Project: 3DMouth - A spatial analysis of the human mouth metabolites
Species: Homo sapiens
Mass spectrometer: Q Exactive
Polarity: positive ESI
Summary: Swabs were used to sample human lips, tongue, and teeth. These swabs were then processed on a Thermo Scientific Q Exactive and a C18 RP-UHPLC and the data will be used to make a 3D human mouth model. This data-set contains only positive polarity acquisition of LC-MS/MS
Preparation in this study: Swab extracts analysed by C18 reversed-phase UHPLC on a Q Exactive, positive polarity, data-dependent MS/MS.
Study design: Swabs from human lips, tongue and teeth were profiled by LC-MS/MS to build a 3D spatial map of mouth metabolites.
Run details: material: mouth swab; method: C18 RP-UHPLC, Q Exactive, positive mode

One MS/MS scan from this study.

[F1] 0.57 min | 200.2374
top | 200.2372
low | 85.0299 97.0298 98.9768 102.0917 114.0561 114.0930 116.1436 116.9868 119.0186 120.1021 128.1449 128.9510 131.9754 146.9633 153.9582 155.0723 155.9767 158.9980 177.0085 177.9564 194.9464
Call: Best ion formula, uncertain: C13H30N+.
